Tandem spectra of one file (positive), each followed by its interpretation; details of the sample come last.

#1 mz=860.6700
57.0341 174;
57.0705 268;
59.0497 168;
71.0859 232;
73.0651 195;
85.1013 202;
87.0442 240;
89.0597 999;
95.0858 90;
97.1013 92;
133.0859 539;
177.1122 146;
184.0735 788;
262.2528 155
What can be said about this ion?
Fragments with one fitting formula: 97.1013 C7H13+, 95.0858 C7H11+, 89.0597 C4H9O2+, 87.0442 C4H7O2+, 85.1013 C6H13+, 73.0651 C4H9O+, 71.0859 C5H11+, 59.0497 C3H7O+, 57.0705 C4H9+, 57.0341 C3H5O+. Commonly read as 89.0597 (polyethylene glycol unit), though other structures fit. tR 372 s.

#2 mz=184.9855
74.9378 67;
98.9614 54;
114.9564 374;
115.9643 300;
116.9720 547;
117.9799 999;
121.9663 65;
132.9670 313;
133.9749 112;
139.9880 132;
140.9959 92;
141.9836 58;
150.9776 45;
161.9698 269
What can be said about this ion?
Likely inorganic or metal-containing ion. tR 373 s.

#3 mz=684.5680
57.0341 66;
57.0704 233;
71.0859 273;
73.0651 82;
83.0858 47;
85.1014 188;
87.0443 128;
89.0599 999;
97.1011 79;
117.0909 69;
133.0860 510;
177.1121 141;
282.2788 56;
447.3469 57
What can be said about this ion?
Fragments with one fitting formula: 97.1011 C7H13+, 89.0599 C4H9O2+, 87.0443 C4H7O2+, 85.1014 C6H13+, 73.0651 C4H9O+, 71.0859 C5H11+, 57.0704 C4H9+, 57.0341 C3H5O+. Commonly read as 89.0599 (polyethylene glycol unit), though other structures fit. tR 373 s.

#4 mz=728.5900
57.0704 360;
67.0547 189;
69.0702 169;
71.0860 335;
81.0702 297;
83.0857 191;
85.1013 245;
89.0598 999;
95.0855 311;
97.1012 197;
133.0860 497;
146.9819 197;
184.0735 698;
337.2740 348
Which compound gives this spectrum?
Fragments with one fitting formula: 97.1012 C7H13+, 95.0855 C7H11+, 89.0598 C4H9O2+, 85.1013 C6H13+, 83.0857 C6H11+, 81.0702 C6H9+, 71.0860 C5H11+, 69.0702 C5H9+, 67.0547 C5H7+, 57.0704 C4H9+. Commonly read as 89.0598 (polyethylene glycol unit), though other structures fit. tR 373 s.

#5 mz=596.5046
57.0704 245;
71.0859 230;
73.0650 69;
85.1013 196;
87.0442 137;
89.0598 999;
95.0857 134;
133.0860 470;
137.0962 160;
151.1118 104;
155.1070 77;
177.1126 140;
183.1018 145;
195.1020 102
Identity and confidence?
Fragments with one fitting formula: 155.1070 C9H15O2+, 95.0857 C7H11+, 89.0598 C4H9O2+, 87.0442 C4H7O2+, 85.1013 C6H13+, 73.0650 C4H9O+, 71.0859 C5H11+, 57.0704 C4H9+. Commonly read as 89.0598 (polyethylene glycol unit), though other structures fit. tR 374 s.

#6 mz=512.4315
55.0548 126 C4H7+;
85.0650 322 C5H9O+;
99.0442 999 C5H7O2+;
101.0598 396 C5H9O2+;
105.0699 117 C8H9+;
113.0598 330 C6H9O2+;
129.0547 140 C6H9O3+;
133.1013 460;
147.1170 204 C11H15+;
151.1120 148 C10H15O+;
157.1014 149 C12H13+;
175.1119 560 C12H15O+;
193.1225 638 C12H17O2+;
211.1331 737 C12H19O3+
Annotation?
C30H58NO5+; most likely C30H54O5 as [M+NH4]+. No structure assigned. tR 375 s.

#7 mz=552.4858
57.0704 225 C4H9+;
71.0859 251 C5H11+;
73.0653 57 C4H9O+;
83.0859 53 C6H11+;
85.1014 183 C6H13+;
87.0442 115 C4H7O2+;
89.0599 999;
97.1013 78 C7H13+;
133.0860 495;
159.1171 47 C12H15+;
177.1124 144;
283.1749 115 C12H27O7+;
447.3481 51;
535.4576 81 C30H63O7+ loss of NH3
Annotation?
Tentatively CCCCCCCCCCCCCCCCCCOCCOCCOCCOCCOCCOCCO or a related isomer (C30H62O7, [M+NH4]+). tR 375 s.
Candidates for C30H62O7 [M+NH4]+, with the chance of each: 66% CCCCCCCCCCCCCCCCCCOCCOCCOCCOCCOCCOCCO; 34% other

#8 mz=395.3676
57.0705 273 C4H9+;
69.0703 216 C5H9+;
71.0859 328 C5H11+;
81.0702 649 C6H9+;
95.0857 359 C7H11+;
105.0699 210 C8H9+;
107.0857 223 C8H11+;
109.1013 214 C8H13+;
133.1013 438;
145.1014 669 C11H13+;
147.1170 390 C11H15+;
159.1171 597 C12H15+;
173.1329 201 C13H17+;
395.3689 999 C29H47+ precursor
What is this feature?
C29H47+; most likely C29H50O2 as [M+H-2H2O]+. No structure assigned. Class: Steroids and steroid derivatives. tR 376 s.

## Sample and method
Sample origin: Homo sapiens
Acquired on: Q Exactive
Sample: extract: ethanol-water (9:1); clinical group: healthy; method: C18 positive ESI, Q Exactive; material: vagina
Study: Amerindians UrbanizationGradient
